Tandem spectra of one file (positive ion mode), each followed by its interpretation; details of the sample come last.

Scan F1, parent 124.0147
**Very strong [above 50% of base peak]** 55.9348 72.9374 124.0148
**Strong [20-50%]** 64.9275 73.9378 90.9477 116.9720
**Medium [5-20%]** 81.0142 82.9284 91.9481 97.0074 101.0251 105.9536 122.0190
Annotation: Reads as inorganic or metal-containing ion. RT 12.2 min.

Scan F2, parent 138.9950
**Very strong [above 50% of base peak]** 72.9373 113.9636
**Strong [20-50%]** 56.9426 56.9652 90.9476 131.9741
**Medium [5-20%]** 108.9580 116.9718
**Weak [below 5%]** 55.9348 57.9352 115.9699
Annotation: Reads as inorganic or metal-containing ion. RT 12.3 min.

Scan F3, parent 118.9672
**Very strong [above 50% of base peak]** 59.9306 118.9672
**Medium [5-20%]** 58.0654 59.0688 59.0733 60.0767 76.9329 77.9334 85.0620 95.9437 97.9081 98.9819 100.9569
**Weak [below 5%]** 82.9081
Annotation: Reads as inorganic or metal-containing ion. RT 12.2 min.

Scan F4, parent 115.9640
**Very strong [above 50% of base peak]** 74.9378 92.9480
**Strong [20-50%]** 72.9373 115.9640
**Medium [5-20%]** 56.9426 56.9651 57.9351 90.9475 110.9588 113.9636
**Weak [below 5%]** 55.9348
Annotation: Reads as inorganic or metal-containing ion. RT 12.3 min.

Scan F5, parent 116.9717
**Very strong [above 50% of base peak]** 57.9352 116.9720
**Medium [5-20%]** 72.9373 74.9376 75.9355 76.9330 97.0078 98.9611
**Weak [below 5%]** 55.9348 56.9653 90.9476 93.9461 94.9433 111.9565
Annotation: Reads as inorganic or metal-containing ion. RT 12.4 min.

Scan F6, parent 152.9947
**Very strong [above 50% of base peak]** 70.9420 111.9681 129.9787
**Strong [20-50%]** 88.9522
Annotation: Reads as inorganic or metal-containing ion. RT 12.4 min.

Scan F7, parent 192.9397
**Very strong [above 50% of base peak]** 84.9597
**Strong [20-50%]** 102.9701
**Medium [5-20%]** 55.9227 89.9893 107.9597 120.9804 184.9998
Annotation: Reads as inorganic or metal-containing ion. RT 12.2 min.

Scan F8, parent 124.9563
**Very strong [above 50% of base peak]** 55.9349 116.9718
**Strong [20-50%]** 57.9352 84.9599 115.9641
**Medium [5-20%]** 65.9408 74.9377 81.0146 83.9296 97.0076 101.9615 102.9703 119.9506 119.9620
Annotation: Reads as inorganic or metal-containing ion. RT 12.2 min.

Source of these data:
Source given for the study: environmental samples
Mass spectrometer: Q Exactive
Method: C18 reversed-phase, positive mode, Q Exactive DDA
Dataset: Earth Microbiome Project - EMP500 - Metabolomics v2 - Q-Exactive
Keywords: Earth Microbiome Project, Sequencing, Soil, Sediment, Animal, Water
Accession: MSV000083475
